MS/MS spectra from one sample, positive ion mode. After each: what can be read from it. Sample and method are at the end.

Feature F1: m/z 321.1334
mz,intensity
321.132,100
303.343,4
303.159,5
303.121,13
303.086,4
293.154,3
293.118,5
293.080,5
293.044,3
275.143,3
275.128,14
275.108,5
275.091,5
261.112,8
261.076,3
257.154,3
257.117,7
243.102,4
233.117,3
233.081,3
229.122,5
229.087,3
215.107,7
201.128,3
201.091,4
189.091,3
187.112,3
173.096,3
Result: Precursor loses C2H4O2 to 261.112, C5H8O4 to 189.091. No confident formula. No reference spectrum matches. Eluted at 7.3 min.

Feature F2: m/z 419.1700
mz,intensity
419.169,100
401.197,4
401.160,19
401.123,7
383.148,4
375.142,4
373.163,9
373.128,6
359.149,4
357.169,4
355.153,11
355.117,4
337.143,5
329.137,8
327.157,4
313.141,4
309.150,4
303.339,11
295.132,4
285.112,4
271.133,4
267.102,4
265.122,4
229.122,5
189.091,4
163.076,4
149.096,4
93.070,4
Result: Precursor loses H2O to 401.160. By mass alone: 93.070 C7H9+. No confident formula. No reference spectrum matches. Eluted at 7.3 min.

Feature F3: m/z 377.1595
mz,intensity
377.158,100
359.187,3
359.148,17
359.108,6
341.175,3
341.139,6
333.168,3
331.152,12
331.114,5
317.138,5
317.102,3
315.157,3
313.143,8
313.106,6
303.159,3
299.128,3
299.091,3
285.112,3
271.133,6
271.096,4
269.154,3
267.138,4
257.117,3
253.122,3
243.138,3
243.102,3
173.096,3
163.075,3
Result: Precursor loses 2 H2O to 341.139. No confident formula. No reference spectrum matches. Eluted at 7.3 min.

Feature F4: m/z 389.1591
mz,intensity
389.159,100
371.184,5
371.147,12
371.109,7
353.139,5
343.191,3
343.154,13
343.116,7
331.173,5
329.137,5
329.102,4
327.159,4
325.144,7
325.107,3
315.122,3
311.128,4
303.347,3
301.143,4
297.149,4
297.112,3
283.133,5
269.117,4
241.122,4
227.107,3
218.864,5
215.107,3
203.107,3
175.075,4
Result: Precursor loses 2 H2O to 353.139, CH2O2 + H2O to 325.144, C6H10O5 to 227.107. No confident formula. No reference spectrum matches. Eluted at 7.3 min.

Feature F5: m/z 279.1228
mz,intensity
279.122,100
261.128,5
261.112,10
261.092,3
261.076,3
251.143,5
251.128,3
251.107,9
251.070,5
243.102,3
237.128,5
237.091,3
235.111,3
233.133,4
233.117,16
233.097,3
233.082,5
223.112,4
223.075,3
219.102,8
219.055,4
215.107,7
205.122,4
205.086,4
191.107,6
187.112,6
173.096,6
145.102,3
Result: Precursor loses H2O to 261.112, CH2O2 to 233.117, C2H4O2 to 219.102, CH2O2 + H2O to 215.107. By mass alone: 145.102 C11H13+. No confident formula. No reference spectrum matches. Eluted at 7.3 min.

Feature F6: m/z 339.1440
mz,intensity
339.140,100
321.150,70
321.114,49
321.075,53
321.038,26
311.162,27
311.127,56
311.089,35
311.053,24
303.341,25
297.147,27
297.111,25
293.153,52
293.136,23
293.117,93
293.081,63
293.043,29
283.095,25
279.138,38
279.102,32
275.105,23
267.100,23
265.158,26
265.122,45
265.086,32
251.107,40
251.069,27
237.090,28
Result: Best ion formula, uncertain: C17H23O7+. Another ion of the same compound would help confirm this. Eluted at 7.3 min.

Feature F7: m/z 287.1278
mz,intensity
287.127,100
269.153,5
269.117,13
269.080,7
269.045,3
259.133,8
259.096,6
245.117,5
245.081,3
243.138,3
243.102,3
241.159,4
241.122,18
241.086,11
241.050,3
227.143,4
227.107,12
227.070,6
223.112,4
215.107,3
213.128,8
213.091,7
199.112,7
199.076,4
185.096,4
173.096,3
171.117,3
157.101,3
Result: Precursor loses CH2O2 to 241.122, C2H6O to 241.086, C2H4O2 to 227.107, C2H2O3 to 213.128. By mass alone: 171.117 C13H15+, 157.101 C12H13+. No confident formula. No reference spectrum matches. Eluted at 7.3 min.

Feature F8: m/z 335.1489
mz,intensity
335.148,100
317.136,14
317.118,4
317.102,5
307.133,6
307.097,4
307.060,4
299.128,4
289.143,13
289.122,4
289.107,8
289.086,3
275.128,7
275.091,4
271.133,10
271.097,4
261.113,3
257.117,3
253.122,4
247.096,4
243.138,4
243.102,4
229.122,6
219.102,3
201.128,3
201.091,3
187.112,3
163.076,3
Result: Precursor loses 2 H2O to 299.128, CH2O2 to 289.143, CH2O2 + H2O to 271.133. C18H23O6+; most likely C18H22O6 as [M+H]+. No structure assigned. Eluted at 7.3 min.

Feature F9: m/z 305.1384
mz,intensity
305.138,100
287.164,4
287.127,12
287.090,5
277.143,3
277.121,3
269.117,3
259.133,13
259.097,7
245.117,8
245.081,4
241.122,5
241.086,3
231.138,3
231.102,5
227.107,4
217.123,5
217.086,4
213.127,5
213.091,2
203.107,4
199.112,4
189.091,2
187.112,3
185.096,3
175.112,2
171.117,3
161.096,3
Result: Precursor loses C2H6O to 259.097, C2H4O2 to 245.117, CH2O2 + H2O to 241.122. Peaks explained: 231.102 C14H15O3+, 217.123 C14H17O2+, 217.086 C13H13O3+, 213.127 C15H17O+. Ion formula C17H21O5+; adduct and structure open. Eluted at 7.3 min.

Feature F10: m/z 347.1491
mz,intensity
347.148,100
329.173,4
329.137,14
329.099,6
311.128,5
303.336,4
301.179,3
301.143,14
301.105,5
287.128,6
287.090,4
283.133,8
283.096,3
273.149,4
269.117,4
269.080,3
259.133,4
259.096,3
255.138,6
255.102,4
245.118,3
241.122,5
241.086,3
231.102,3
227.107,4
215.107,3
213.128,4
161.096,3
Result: Precursor loses CH2O2 + H2O to 283.133, C2H2O3 to 273.149, C5H8O4 to 215.107. No confident formula. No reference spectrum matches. Eluted at 7.3 min.

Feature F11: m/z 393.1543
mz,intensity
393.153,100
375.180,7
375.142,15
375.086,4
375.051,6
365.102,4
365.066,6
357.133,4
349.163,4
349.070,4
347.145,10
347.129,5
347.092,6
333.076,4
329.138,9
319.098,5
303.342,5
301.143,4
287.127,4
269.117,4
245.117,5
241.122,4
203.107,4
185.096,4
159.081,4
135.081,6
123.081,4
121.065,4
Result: By mass alone: 123.081 C8H11O+, 121.065 C8H9O+. No confident formula. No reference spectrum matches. Eluted at 7.3 min.

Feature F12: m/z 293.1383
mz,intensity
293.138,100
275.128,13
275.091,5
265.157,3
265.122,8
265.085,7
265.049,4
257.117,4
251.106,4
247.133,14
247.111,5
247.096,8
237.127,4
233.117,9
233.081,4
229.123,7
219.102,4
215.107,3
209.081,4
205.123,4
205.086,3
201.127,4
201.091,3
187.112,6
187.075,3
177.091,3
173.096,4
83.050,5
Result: Precursor loses CH2O2 to 247.133, C2H6O to 247.096, C2H4O2 to 233.117, CH2O2 + H2O to 229.123. By mass alone: 83.050 C5H7O+. No confident formula. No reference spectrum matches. Eluted at 7.3 min.

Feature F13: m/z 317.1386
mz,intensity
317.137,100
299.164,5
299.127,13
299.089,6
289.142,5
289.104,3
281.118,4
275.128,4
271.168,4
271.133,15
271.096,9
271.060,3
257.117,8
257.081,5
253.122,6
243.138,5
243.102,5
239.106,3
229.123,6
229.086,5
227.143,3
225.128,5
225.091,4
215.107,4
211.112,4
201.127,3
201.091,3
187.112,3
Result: Precursor loses 2 H2O to 281.118, C2H2O3 to 243.138. No confident formula. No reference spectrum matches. Eluted at 7.3 min.

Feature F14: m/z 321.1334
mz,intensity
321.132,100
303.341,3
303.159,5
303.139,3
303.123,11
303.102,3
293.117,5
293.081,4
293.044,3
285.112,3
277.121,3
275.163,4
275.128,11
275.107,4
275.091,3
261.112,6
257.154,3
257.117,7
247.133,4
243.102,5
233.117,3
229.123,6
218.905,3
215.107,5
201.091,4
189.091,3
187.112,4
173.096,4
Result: Precursor loses 2 H2O to 285.112, C2H4O2 to 261.112, C2H2O3 to 247.133, C5H8O4 to 189.091. No confident formula. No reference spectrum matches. Eluted at 7.4 min.

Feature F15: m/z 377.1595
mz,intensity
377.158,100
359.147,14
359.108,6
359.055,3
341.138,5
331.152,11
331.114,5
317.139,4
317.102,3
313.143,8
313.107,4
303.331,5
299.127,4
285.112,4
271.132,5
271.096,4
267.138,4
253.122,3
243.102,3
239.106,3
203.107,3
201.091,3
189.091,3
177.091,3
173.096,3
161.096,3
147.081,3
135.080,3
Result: Precursor loses C2H4O2 to 317.139. No confident formula. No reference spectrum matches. Eluted at 7.4 min.

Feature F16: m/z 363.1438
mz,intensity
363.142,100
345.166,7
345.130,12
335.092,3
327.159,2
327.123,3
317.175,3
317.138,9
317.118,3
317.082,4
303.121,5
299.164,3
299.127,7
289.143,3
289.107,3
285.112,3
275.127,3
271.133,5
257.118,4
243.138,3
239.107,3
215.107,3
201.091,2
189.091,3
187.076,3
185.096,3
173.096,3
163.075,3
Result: Precursor loses C6H10O5 to 201.091. No confident formula. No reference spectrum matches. Eluted at 7.4 min.

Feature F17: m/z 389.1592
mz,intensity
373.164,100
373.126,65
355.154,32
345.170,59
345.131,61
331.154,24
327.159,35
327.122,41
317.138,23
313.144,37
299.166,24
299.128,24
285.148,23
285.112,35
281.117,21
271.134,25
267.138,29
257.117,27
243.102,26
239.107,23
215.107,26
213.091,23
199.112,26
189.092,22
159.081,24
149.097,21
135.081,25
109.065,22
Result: Precursor loses CO2 to 345.170, C5H8O4 to 257.117, C6H10O4 to 243.102. Peaks explained: 327.159 C20H23O4+, 313.144 C19H21O4+, 285.112 C17H17O4+, 267.138 C18H19O2+, 257.117 C16H17O3+, 199.112 C14H15O+. Best ion formula, uncertain: C21H25O7+. Eluted at 7.4 min.

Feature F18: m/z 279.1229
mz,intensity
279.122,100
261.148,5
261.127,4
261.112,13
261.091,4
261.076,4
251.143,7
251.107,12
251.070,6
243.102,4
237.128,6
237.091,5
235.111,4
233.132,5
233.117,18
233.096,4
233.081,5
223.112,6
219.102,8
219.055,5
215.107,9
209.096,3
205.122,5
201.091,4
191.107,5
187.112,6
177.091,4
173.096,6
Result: Precursor loses CH2O2 to 233.117, C2H6O to 233.081, C2H4O2 to 219.102, CH2O2 + H2O to 215.107. Assigned ions: 233.081 C13H13O4+, 219.102 C13H15O3+, 215.107 C14H15O2+, 205.122 C13H17O2+, 187.112 C13H15O+, 173.096 C12H13O+. C15H19O5+; most likely C15H18O5 as [M+H]+. No structure assigned. Eluted at 7.4 min.

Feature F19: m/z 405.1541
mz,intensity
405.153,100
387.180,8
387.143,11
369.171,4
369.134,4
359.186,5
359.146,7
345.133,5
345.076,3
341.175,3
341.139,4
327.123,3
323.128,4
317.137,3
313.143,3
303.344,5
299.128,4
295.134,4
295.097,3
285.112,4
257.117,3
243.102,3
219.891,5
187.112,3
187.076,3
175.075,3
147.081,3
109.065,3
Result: Precursor loses 2 H2O to 369.134, CH2O2 + H2O to 341.139, C6H10O5 to 243.102. By mass alone: 109.065 C7H9O+. No confident formula. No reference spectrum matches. Eluted at 7.4 min.

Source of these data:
MS platform: Orbitrap QExactive HF
Preparation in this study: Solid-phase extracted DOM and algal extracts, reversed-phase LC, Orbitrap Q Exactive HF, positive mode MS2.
Study design: Interlaboratory comparison of LC-MS/MS analysis of marine dissolved organic matter and algal extracts. Samples include algal extract, a marine DOM mixture, and their mixtures at different ratios, with blanks and QC.
Run type: standard
Material: Suwannee River NOM reference standard
Dataset: DOM Interlab-LCMS 2021 - lab15
Keywords: DOM, Interlab Study
